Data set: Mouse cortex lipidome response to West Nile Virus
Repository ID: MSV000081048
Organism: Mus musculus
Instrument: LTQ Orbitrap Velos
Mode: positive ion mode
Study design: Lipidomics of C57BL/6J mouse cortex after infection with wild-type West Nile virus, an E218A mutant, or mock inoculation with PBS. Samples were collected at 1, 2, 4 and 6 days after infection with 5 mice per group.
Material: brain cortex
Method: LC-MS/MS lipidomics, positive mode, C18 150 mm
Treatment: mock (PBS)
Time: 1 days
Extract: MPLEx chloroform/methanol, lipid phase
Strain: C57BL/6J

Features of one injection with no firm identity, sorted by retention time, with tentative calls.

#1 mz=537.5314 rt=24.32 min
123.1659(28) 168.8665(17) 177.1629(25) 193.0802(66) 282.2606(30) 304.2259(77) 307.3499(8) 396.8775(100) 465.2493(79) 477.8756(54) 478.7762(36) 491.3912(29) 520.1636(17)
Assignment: Likely siloxane background ion. A better scan would help confirm this.

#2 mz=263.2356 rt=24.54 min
91.0542(1)(C7H7+) 93.0699(3)(C7H9+) 95.0855(21)(C7H11+) 97.0648(1)(C6H9O+) 97.1011(2)(C7H13+) 99.0805(2)(C6H11O+) 105.0699(2)(C8H9+) 107.0855(4)(C8H11+) 109.1011(19)(C8H13+) 111.0803(2)(C7H11O+) 113.0961(2)(C7H13O+) 119.0854(3)(C9H11+) 121.1011(7)(C9H13+) 123.1167(12)(C9H15+) 127.1117(2)(C8H15O+) 133.1011(6)(C10H13+) 135.1167(6)(C10H15+) 137.0962(1)(C9H13O+) 137.1323(6)(C10H17+) 147.1167(6)(C11H15+) 149.1323(6)(C11H17+) 151.1118(1)(C10H15O+) 151.1480(5)(C11H19+) 161.1323(6)(C12H17+) 163.1479(5)(C12H19+) 165.1636(5)(C12H21+ loss of C6H10O) 167.1431(1)(C11H19O+ loss of C7H12) 175.1479(5)(C13H19+ loss of C5H12O) 177.1637(2)(C13H21+ loss of C5H10O) 179.1792(2)(C13H23+ loss of C5H8O) 181.1582(1)(C12H21O+ loss of C6H10) 189.1634(3)(C14H21+ loss of C4H10O) 207.1742(1)(C14H23O+ loss of C4H8) 219.2106(1)(C16H27+ loss of C2H4O) 245.2260(26)(C18H29+ loss of H2O) 263.2368(100)(precursor)
Assignment: The ion is C18H31O+. Class: Fatty Acyls.

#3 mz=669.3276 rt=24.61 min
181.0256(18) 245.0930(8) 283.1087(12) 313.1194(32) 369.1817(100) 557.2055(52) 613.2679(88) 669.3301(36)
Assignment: Mass differences fit C4H8 to 613.2679. Tentative formulas, best first: C41H46N2NaO5+ (score 0.20, explains 100%).

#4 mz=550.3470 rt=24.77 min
159.0649(100)(C7H11O4+) 294.3149(16)(C20H40N+) 392.2918(39)(C20H43NO4P+)
Assignment: Tentatively CCCCCCCCCCCCC=COCC(COP(=O)(O)OCCNC(=O)CCCCC)OC(C)=O or a related isomer (C27H52NO8P, [M+H]+). Class: Glycerophospholipids.

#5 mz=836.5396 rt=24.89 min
341.3349(13) 629.4983(6) 651.5273(100) 669.4668(4)(C34H70O10P+) 695.4662(14)(C39H68O8P+) 701.3762(7) 738.5977(13) 749.4994(32) 777.4557(8) 793.5000(15)(C44H74O10P+ loss of C2H5N) 800.7902(7) 805.5139(6) 818.5775(61) 819.5741(4) 827.6392(8)
Assignment: Best ion formula, uncertain: C46H79NO10P+. Class: Glycerophospholipids.

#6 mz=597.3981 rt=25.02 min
219.0787(100)(C14H9N3+•) 524.3415(6) 579.5277(9) 580.3978(23)(C34H52N4O4+•)
Assignment: [M+NH4]+ of C34H49N3O5, probably Cn1c(=O)n(Cc2cc(C(C)(C)C)c(O)c(C(C)(C)C)c2)c(=O)n(Cc2cc(C(C)(C)C)c(O)c(C(C)(C)C)c2)c1=O. This ion alone may not settle the call.

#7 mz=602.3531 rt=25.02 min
166.0221(26)(C4H5N3NaO3+) 211.0960(2)(C11H15O4+) 219.1740(18)(C15H23O+ (piece *Cc1cc(C(C)(C)C)c(O)c(C(C)(C)C)c1)) 241.1558(3)(C15H22NaO+) 384.1890(23)(C19H27N3NaO4+) 602.3553(100)(precursor)
Assignment: [M+Na]+ of C34H49N3O5, probably Cn1c(=O)n(Cc2cc(C(C)(C)C)c(O)c(C(C)(C)C)c2)c(=O)n(Cc2cc(C(C)(C)C)c(O)c(C(C)(C)C)c2)c1=O.
Candidates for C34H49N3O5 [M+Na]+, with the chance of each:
- Cn1c(=O)n(Cc2cc(C(C)(C)C)c(O)c(C(C)(C)C)c2)c(=O)n(Cc2cc(C(C)(C)C)c(O)c(C(C)(C)C)c2)c1=O 77%
- other 23%

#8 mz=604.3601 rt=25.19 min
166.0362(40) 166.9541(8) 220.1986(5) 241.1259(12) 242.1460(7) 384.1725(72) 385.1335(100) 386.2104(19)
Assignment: Best ion formula, uncertain: C34H49N3NaO5+. The selected precursor is its M+2 isotope peak.

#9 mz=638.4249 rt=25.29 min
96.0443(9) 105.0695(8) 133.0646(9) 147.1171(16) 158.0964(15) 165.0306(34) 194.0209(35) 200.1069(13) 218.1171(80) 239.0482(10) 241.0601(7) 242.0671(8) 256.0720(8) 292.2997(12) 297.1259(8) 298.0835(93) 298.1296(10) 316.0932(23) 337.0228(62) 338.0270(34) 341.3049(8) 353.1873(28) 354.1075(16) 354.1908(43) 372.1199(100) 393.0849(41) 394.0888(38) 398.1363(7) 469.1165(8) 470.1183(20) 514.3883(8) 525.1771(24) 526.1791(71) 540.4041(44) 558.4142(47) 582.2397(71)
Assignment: By mass alone: 158.0964 C11H12N+, 147.1171 C11H15+, 105.0695 C8H9+, 96.0443 C5H6NO+.

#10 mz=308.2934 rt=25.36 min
95.0855(27)(C7H11+) 97.1011(17)(C7H13+) 107.0855(6)(C8H11+) 109.1011(26)(C8H13+) 111.1168(10)(C8H15+) 114.0913(13)(C6H12NO+) 119.0854(6)(C9H11+) 121.1011(14)(C9H13+) 123.1167(18)(C9H15+) 128.1068(13)(C7H14NO+) 133.1010(10)(C10H13+) 135.1167(14)(C10H15+) 137.1323(11)(C10H17+) 142.1224(10)(C8H16NO+) 147.1167(11)(C11H15+) 149.1323(11)(C11H17+) 151.1480(9)(C11H19+) 156.1381(9)(C9H18NO+) 161.1323(12)(C12H17+) 163.1479(9)(C12H19+) 165.1635(6)(C12H21+) 170.1537(7)(C10H20NO+) 175.1479(10) 177.1635(11)(C13H21+) 179.1792(6)(C13H23+) 184.1693(6)(C11H22NO+) 189.1633(8) 191.1792(8)(C14H23+) 193.1948(7)(C14H25+) 198.1848(6)(C12H24NO+) 207.2105(7)(C15H27+) 212.2005(7)(C13H26NO+ loss of C7H12) 226.2162(6)(C14H28NO+ loss of C6H10) 273.2573(67)(C20H33+ loss of H2O + NH3) 291.2679(100)(C20H35O+ loss of NH3) 308.2944(82)(precursor)
Assignment: Likely the lipid FA 20:2 amide (C20H37NO, [M+H]+).

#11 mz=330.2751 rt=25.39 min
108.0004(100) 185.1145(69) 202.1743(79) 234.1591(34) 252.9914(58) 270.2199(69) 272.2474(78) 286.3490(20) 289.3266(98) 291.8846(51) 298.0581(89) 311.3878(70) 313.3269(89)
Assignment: The ion is C20H37NNaO+. This ion alone may not settle the call.

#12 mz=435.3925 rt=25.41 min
154.0777(45)(C12H10+•) 171.1033(100)(C12H13N+•) 322.9114(6) 400.3707(4) 417.4334(7) 418.3877(77)
Assignment: Best ion formula, uncertain: C27H51N2O2+. A better scan would help confirm this.

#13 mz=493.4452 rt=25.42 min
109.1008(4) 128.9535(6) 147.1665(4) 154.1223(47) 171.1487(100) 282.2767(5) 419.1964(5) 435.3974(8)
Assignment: By mass alone: 154.1223 C9H16NO+. Tentative formulas, best first: C29H57N4O2+ (score 0.12, explains 50%).

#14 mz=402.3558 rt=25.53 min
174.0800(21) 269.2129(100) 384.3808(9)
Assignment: The ion is C23H48NO4+. A better scan would help confirm this. Some main peaks are unassigned, so the spectrum may be mixed.

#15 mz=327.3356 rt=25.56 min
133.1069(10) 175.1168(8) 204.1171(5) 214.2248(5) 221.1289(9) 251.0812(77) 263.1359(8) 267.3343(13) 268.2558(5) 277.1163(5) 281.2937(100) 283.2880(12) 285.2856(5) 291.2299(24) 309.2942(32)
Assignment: The ion is C20H43N2O+. A better scan would help confirm this.

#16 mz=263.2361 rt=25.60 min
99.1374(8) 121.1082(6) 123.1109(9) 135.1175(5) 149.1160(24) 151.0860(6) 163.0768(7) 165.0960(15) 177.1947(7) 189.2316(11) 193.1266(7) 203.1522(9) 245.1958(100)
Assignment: The ion is C18H31O+. A better scan would help confirm this. Some main peaks are unassigned, so the spectrum may be mixed.
